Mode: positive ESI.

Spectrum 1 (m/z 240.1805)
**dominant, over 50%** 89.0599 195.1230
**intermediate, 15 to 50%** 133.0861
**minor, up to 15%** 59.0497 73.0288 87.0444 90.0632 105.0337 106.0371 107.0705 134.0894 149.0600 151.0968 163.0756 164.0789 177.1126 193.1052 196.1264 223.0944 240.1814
[M+NH4]+ of C10H22O5, probably 3,6,9,12-Tetraoxatetradecan-1-ol, CCOCCOCCOCCOCCO. Retention 35 s.
Candidates for C10H22O5 [M+NH4]+, with the chance of each: 3,6,9,12-Tetraoxatetradecan-1-ol, CCOCCOCCOCCOCCO 0.72 | none of these 0.28
Fragment ions: 240.1814 = C10H26NO5+ (precursor) | 195.1230 = C8H19O5+ (loss of C2H7N) | 177.1126 = C8H17O4+ (loss of C2H9NO) | 151.0968 = C6H15O4+ (piece *OCCOCCOCCO) | 107.0705 = C4H11O3+ (piece *OCCOCCO) | 89.0599 = C4H9O2+ | 59.0497 = C3H7O+

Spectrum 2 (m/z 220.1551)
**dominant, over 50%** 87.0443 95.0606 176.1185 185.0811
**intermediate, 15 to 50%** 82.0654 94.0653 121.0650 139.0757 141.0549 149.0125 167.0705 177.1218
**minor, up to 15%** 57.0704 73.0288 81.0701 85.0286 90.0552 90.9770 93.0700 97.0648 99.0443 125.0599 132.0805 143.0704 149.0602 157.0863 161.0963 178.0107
Best ion formula, uncertain: C10H22NO4+. This scan alone may not settle the call. Much of the strong signal is not assigned to this ion. Retention 35 s.

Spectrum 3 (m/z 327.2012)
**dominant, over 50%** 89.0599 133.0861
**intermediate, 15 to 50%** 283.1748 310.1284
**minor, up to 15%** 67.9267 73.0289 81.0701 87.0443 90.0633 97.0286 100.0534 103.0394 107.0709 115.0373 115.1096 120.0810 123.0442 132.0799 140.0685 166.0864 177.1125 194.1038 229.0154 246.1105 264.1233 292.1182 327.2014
Tentatively heptaethylene glycol, OCCOCCOCCOCCOCCOCCOCCO (C14H30O8, [M+H]+). Retention 36 s.
Candidates for C14H30O8 [M+H]+, with the chance of each: heptaethylene glycol, OCCOCCOCCOCCOCCOCCOCCO 0.56 | none of these 0.44
Fragment ions: 327.2014 = C14H31O8+ (precursor) | 283.1748 = C12H27O7+ (loss of C2H4O) | 177.1125 = C8H17O4+ | 133.0861 = C6H13O3+ | 89.0599 = C4H9O2+ | 87.0443 = C4H7O2+ | 73.0289 = C3H5O2+

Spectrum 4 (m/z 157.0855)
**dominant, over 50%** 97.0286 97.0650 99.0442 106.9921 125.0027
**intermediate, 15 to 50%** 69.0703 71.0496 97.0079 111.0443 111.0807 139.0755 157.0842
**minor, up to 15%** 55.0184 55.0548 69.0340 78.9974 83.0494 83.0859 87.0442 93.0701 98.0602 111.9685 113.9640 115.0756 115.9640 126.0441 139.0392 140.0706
Best ion formula, uncertain: C8H13O3+. This scan alone may not settle the call. Retention 36 s.
Fragment ions: 139.0755 = C8H11O2+ (loss of H2O) | 115.0756 = C6H11O2+ (loss of C2H2O) | 111.0807 = C7H11O+ (loss of CH2O2) | 111.0443 = C6H7O2+ (loss of C2H6O) | 99.0442 = C5H7O2+ (loss of C3H6O) | 97.0650 = C6H9O+ (loss of C2H4O2) | 97.0286 = C5H5O2+ (loss of C3H8O) | 93.0701 = C7H9+ (loss of CH2O2 + H2O) | 87.0442 = C4H7O2+ (loss of C4H6O) | 83.0859 = C6H11+ (loss of C2H2O3) | 83.0494 = C5H7O+ (loss of C3H6O2) | 71.0496 = C4H7O+ (loss of C4H6O2) | 69.0703 = C5H9+ (loss of C3H4O3) | 69.0340 = C4H5O+ (loss of C4H8O2) | 55.0548 = C4H7+ | 55.0184 = C3H3O+

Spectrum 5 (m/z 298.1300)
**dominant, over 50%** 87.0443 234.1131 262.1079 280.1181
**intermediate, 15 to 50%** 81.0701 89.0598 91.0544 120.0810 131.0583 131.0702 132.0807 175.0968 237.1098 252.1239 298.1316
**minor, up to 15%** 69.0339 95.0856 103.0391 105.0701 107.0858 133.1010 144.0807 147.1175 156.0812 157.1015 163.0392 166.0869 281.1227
Best ion formula, uncertain: C14H20NO6+. This scan alone may not settle the call. Retention 36 s.
Candidates for C14H19NO6 [M+H]+, with the chance of each: O=C(O)C(Cc1ccccc1)NCC1(O)OCC(O)C1O 0.13 | O=C(O)C(Cc1ccccc1)NCC(=O)C(O)C(O)CO 0.10 | none of these 0.77
Fragment ions: 298.1316 = C14H20NO6+ (precursor) | 280.1181 = C14H18NO5+ (loss of H2O) | 262.1079 = C14H16NO4+ (loss of 2 H2O) | 252.1239 = C13H18NO4+ (loss of CH2O2) | 234.1131 = C13H16NO3+ (loss of CH2O2 + H2O) | 175.0968 = C8H15O4+ | 166.0869 = C9H12NO2+ | 163.0392 = C9H7O3+ | 157.1015 = C12H13+ | 156.0812 = C11H10N+ | 147.1175 = C11H15+ | 144.0807 = C10H10N+ | 133.1010 = C10H13+ | 132.0807 = C9H10N+ | 131.0702 = C6H11O3+ | 120.0810 = C8H10N+ | 107.0858 = C8H11+ | 105.0701 = C8H9+ | 103.0391 = C4H7O3+ | 95.0856 = C7H11+ | 91.0544 = C7H7+ | 89.0598 = C4H9O2+ | 87.0443 = C4H7O2+ | 81.0701 = C6H9+ | 69.0339 = C4H5O+

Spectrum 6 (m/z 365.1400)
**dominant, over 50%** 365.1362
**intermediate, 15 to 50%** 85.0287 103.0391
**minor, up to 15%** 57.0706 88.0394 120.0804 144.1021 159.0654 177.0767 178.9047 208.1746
By mass alone: 144.1021 C7H14NO2+, 120.0804 C8H10N+, 103.0391 C4H7O3+, 88.0394 C3H6NO2+, 85.0287 C4H5O2+, 57.0706 C4H9+. Formula candidates: C10H25N2O12+ (86% of fragment height). Retention 36 s.

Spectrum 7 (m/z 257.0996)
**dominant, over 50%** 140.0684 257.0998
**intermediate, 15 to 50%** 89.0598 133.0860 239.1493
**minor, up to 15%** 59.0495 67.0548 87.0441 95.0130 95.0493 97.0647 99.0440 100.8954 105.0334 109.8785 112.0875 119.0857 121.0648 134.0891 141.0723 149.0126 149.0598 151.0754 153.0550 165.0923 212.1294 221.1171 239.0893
Best ion formula, uncertain: C10H18NaO6+. This ion alone may not settle the call. Retention 38 s.

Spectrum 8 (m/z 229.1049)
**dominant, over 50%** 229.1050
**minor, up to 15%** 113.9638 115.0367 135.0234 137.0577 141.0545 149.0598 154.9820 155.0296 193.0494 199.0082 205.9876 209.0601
Best ion formula, uncertain: C9H18NaO5+. This scan alone may not settle the call. Retention 39 s.
Fragment ions: 229.1050 = C9H18NaO5+ (precursor) | 141.0545 = C7H9O3+ (loss of C2H9NaO2) | 137.0577 = C6H10NaO2+ (loss of C3H8O3) | 115.0367 = C3H8NaO3+

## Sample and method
Organism or sample type: Homo sapiens
MS platform: Q Exactive
Study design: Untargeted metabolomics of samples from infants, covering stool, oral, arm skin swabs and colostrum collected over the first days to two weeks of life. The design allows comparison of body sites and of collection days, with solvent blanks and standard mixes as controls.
This injection: method: C18 reverse phase, positive ESI, Q Exactive; time: day 5; extract: ethanol-water (9:1); material: feces
